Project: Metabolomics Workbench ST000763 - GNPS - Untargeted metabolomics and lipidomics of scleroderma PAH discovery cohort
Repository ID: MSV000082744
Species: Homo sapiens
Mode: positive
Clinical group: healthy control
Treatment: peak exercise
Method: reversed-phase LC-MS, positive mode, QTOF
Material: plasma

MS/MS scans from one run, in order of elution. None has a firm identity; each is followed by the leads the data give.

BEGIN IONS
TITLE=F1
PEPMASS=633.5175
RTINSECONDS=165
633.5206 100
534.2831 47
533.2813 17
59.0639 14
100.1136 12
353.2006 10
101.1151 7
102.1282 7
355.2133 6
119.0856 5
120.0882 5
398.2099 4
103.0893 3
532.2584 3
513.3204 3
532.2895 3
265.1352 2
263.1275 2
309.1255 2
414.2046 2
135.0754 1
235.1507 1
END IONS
Small ions: 119.0856 C9H11+, 102.1282 C6H16N+.

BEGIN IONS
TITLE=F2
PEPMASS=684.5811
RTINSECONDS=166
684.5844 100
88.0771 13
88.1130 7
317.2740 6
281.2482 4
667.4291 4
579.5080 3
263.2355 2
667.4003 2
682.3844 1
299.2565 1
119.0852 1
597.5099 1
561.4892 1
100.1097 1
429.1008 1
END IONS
Small ions: 119.0852 C9H11+, 88.1130 C5H14N+.

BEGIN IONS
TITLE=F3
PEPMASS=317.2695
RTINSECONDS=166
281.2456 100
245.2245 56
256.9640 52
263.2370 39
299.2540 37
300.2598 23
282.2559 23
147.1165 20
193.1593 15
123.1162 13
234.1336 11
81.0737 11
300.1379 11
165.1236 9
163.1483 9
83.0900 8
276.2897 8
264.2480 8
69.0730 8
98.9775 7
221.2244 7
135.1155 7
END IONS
Composition C18H37O4+; not identified further.

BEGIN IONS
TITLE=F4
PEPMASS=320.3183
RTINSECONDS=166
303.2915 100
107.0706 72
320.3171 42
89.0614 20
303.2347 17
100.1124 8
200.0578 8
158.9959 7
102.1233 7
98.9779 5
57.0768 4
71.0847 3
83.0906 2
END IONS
Neutral losses: NH3 to 303.2915. Small ions: 107.0706 C4H11O3+, 100.1124 C6H14N+.

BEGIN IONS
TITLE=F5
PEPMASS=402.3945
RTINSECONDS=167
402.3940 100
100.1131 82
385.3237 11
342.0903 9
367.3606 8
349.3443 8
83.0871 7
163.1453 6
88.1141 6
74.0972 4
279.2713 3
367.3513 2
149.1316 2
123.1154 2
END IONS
Best ion formula, uncertain: C24H52NO3+. This scan alone may not settle the call.
Candidates, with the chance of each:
  0.11 24-hydroxytetracosanoate, O=C(O)CCCCCCCCCCCCCCCCCCCCCCCO as [M+NH4]+
  0.11 CC(C)CN(C)COC(C)CC(OC(C)(C)CCOC(C)C(C)C)C(C)(C)C as [M+H]+
  0.05 5-hydroxytetracosanoic acid, CCCCCCCCCCCCCCCCCCCC(O)CCCC(=O)O as [M+NH4]+
  0.03 hydroxytetracosanoate, CCCCCCCCCCCCCCCCCCCCCCC(O)C(=O)O as [M+NH4]+
  0.70 none of these
Assigned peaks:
  74.0972 = C4H12N+
  100.1131 = C6H14N+
  402.3940 = C24H52NO3+ precursor

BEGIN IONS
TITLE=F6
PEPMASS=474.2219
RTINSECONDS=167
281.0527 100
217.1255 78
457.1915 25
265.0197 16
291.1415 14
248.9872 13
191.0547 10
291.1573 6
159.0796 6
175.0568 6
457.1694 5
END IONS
Reads as siloxane background ion.

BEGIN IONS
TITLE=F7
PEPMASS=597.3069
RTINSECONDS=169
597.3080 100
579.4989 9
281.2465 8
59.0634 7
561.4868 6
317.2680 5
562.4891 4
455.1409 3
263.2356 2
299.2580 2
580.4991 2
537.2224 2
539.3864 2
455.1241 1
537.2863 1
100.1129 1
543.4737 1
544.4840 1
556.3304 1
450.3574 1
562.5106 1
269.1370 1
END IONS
Neutral losses: C2H4O2 to 537.2863. Small ions: 100.1129 C6H14N+.

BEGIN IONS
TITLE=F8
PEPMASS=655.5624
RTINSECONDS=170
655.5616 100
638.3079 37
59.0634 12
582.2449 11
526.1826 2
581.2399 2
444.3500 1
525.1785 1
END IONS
Best ion formula, uncertain: C38H75N2O6+. Another ion of the same compound would help confirm this.
